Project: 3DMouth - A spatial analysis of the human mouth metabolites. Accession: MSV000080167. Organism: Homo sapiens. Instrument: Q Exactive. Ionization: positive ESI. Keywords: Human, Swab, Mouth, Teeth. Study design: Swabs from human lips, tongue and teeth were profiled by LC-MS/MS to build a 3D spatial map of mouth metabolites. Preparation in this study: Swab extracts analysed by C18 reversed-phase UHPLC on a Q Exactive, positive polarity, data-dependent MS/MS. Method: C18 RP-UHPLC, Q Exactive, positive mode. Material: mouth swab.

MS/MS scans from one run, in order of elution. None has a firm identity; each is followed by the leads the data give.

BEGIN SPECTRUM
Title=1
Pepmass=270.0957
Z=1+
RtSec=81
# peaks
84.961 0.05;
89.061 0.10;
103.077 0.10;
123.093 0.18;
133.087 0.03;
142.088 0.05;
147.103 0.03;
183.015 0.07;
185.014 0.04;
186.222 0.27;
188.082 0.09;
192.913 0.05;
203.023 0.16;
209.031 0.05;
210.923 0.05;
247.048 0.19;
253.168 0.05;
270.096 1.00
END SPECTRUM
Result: Low-mass fragments fit 142.088 C7H12NO2+, 123.093 C7H11N2+, 103.077 C5H11O2+, 89.061 C4H9O2+. Possible markers: 89.061 (polyethylene glycol unit).

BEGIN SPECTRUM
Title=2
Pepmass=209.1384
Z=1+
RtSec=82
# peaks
89.060 0.63 C4H9O2+ (loss of C5H12O3);
90.063 0.03;
103.076 1.00 C5H11O2+ from *CCOCCOC;
104.079 0.06;
107.071 0.02;
133.086 0.21;
147.101 0.05 C7H15O3+ from *CCOCCOCCOC;
149.071 0.06;
173.081 0.03;
191.082 0.10;
192.084 0.06;
200.919 0.04;
203.938 0.10;
209.139 0.07 C9H21O5+ (precursor)
END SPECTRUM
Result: [M+H]+ of C9H20O5, probably COCCOCCOCCOCCO.
Chance of each structure for C9H20O5 [M+H]+: 73% COCCOCCOCCOCCO | 27% none of these

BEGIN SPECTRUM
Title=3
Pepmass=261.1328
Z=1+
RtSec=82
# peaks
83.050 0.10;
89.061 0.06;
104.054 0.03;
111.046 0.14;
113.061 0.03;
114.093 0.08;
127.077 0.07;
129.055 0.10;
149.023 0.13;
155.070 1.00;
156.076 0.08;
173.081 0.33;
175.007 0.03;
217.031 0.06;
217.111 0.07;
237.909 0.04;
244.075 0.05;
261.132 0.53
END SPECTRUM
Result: Likely magnesium adduct ion: MgC12H19N3O2+.

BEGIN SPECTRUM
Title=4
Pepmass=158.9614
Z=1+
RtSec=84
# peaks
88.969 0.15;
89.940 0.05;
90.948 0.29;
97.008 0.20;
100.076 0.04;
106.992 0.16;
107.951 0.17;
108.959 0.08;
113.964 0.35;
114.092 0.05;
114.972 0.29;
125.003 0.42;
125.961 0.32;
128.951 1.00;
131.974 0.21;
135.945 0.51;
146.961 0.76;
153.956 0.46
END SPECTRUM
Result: Likely inorganic or metal-containing ion.

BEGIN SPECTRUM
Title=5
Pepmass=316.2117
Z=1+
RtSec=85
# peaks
81.071 0.05 C6H9+;
84.082 0.05 C5H10N+;
87.045 0.02;
99.045 0.02;
102.092 0.49 C5H12NO+;
103.096 0.04;
115.041 0.07 C5H7O3+;
123.117 0.12 C9H15+ (loss of C7H15NO5);
124.122 0.01;
128.108 0.02;
144.067 0.01;
159.065 0.16 C7H11O4+ (loss of C9H19NO);
176.092 0.15 C7H14NO4+ (loss of C9H16O);
184.171 0.01;
216.123 0.63 C10H18NO4+ (loss of C6H12O);
217.130 0.09;
316.211 1.00 C16H30NO5+ (precursor)
END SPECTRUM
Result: Tentatively COC(=O)CCC(=O)OCCN1C(C)(C)CC(O)CC1(C)C (C16H29NO5, [M+H]+).
Chance of each structure for C16H29NO5 [M+H]+: 63% COC(=O)CCC(=O)OCCN1C(C)(C)CC(O)CC1(C)C | 6% C=C(CC(=O)OC)OOCCN1C(C)(C)CC(O)CC1(C)C | 3% COC(=O)CCC(=O)OCCN1C(C)(C)CCC(O)C1(C)C | 28% none of these

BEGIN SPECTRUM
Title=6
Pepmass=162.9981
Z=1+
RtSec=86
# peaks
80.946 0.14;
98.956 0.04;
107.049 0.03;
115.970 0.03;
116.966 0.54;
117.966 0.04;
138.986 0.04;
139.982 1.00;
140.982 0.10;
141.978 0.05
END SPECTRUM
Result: Likely inorganic or metal-containing ion.

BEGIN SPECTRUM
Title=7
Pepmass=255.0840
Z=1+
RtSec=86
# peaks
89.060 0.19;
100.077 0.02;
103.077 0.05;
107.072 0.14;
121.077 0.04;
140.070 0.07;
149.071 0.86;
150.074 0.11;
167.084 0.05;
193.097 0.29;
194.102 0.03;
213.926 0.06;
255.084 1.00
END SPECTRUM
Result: Tentative composition C10H16NaO6+. Another ion of the same compound would help confirm this.

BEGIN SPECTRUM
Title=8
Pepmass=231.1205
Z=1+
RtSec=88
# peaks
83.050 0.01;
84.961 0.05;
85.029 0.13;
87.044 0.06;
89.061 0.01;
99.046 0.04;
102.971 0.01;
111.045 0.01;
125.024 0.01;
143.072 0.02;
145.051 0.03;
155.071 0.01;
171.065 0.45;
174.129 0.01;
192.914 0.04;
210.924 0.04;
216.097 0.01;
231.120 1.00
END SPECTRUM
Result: C9H20NaO5+; most likely C9H20O5 as [M+Na]+. No structure assigned.
